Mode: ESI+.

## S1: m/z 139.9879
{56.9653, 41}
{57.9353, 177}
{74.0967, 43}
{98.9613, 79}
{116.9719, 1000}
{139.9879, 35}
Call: Likely inorganic or metal-containing ion. This scan alone may not settle the call. It comes off at 6.1 min.

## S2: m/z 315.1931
{57.0704, 80} (C4H9+)
{95.0857, 52} (C7H11+)
{109.1014, 54} (C8H13+)
{136.0040, 68}
{151.1089, 54} (C8H16NaO+ (C10H12O2 lost))
{315.1936, 1000} (C18H28NaO3+ (precursor))
Call: Ion formula probably C18H28NaO3+. It comes off at 6.2 min.
Candidates for C18H28O3 [M+Na]+, with the chance of each: ethyl 2-hydroxy-6-nonylbenzoate, CCCCCCCCCc1cccc(O)c1C(=O)OCC: 0.05; (3-tert-butyl-4-hydroxyphenyl) 2-ethylhexanoate, CCCCC(CC)C(=O)Oc1ccc(O)c(C(C)(C)C)c1: 0.04; 6-undecylsalicylic acid, CCCCCCCCCCCc1cccc(O)c1C(=O)O: 0.03; other: 0.88

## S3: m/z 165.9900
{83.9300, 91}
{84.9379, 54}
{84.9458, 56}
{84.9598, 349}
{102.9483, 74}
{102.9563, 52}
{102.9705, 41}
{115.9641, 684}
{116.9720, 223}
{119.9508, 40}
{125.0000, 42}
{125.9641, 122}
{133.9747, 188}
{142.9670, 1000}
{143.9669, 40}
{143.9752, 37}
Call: Likely inorganic or metal-containing ion. It comes off at 6.2 min.

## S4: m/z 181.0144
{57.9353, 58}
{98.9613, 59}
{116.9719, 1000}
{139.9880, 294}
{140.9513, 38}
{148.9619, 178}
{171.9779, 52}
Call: Likely inorganic or metal-containing ion. It comes off at 6.1 min.

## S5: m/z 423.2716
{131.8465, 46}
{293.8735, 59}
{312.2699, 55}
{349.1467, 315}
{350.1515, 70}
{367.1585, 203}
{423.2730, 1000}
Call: Ion formula C22H40NaO6+; adduct and structure open. This ion alone may not settle the call. It comes off at 6.2 min.

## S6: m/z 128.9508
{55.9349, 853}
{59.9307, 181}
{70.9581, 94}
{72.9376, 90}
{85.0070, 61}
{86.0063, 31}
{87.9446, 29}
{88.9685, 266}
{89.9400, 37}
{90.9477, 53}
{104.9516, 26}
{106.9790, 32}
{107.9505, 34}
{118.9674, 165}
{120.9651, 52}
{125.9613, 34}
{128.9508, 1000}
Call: Likely inorganic or metal-containing ion. It comes off at 6.2 min.

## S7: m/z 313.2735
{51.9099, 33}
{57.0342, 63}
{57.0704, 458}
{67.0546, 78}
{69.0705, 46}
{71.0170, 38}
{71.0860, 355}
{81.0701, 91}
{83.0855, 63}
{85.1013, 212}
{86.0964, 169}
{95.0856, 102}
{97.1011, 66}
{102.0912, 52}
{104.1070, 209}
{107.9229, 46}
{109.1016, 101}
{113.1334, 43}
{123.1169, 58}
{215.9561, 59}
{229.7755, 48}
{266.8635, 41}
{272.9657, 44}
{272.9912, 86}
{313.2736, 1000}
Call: Fragments with one fitting formula: 123.1169 C9H15+, 109.1016 C8H13+, 104.1070 C5H14NO+, 102.0912 C5H12NO+, 97.1011 C7H13+, 95.0856 C7H11+, 86.0964 C5H12N+, 85.1013 C6H13+, 83.0855 C6H11+, 81.0701 C6H9+, 71.0860 C5H11+, 69.0705 C5H9+, 67.0546 C5H7+, 57.0704 C4H9+. No confident formula. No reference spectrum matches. It comes off at 6.2 min.

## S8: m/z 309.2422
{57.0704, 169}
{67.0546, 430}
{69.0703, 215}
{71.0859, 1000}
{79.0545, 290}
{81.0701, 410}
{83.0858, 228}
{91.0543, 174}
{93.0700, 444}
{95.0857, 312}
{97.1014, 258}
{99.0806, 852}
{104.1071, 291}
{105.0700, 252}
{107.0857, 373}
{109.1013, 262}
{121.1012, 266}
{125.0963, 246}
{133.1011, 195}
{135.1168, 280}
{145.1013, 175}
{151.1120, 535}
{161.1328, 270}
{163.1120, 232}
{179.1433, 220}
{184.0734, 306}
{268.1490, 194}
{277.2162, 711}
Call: Neutral losses: CH4O to 277.2162. Fragments with one fitting formula: 163.1120 C11H15O+, 161.1328 C12H17+, 151.1120 C10H15O+, 135.1168 C10H15+, 133.1011 C10H13+, 125.0963 C8H13O+, 121.1012 C9H13+, 109.1013 C8H13+, 107.0857 C8H11+, 105.0700 C8H9+, 104.1071 C5H14NO+, 99.0806 C6H11O+, 97.1014 C7H13+, 95.0857 C7H11+, 93.0700 C7H9+, 91.0543 C7H7+, 83.0858 C6H11+, 81.0701 C6H9+, 79.0545 C6H7+, 71.0859 C5H11+, 69.0703 C5H9+, 67.0546 C5H7+, 57.0704 C4H9+. No confident formula. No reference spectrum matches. It comes off at 6.2 min.

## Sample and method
Species: Mus musculus
MS platform: Q Exactive
Study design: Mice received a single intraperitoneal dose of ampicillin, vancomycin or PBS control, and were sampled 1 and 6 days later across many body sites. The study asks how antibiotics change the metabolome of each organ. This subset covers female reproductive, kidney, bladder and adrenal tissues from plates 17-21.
Sex: female
Material: adrenal gland
Method: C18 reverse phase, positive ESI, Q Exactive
Extract: methanol-water (1:1)
Dataset: ABX 3D Mouse Plates 17-21
Repository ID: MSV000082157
